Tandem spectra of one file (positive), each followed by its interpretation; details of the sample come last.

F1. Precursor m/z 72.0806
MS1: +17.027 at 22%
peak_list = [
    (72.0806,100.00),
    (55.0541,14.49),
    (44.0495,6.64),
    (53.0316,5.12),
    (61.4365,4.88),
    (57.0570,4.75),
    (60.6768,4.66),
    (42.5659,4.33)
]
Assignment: Likely formula C4H9N ([M+H]+, ion C4H10N+). Observed at 14.4 min. Energy setting: 50.

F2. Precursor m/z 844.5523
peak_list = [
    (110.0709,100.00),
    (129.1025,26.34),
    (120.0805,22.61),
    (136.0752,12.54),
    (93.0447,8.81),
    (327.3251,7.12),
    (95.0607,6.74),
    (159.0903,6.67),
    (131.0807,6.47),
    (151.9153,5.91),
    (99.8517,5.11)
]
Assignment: Low-mass fragments fit 136.0752 C8H10NO+, 129.1025 C6H13N2O+, 120.0805 C8H10N+, 110.0709 C5H8N3+, 95.0607 C5H7N2+, 93.0447 C5H5N2+. No formula scored well. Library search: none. The spectrum may be mixed. Observed at 14.4 min. Energy setting: 50.

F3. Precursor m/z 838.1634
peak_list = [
    (730.1920,100.00),
    (220.2710,93.12),
    (339.1246,87.84),
    (129.1013,86.82,"C6H13N2O+"),
    (110.0720,82.28)
]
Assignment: Tentative composition C25H43N7O17P3S+. A better scan would help confirm this. The spectrum may be mixed. Observed at 14.4 min. Energy setting: 50.
Candidates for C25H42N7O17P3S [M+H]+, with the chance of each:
  butanoyl-CoA, CCCC(=O)SCCNC(=O)CCNC(=O)C(O)C(C)(C)COP(=O)(O)OP(=O)(O)OCC1OC(n2cnc3c(N)ncnc32)C(O)C1OP(=O)(O)O (18%)
  none of these (82%)

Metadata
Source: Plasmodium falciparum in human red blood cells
Instrument: Thermo Orbitrap Exploris 240
Strain: PfD7-GFP
Time: 8 h
Material: red blood cells
Dose: 41 µM
Health: infected
Sample: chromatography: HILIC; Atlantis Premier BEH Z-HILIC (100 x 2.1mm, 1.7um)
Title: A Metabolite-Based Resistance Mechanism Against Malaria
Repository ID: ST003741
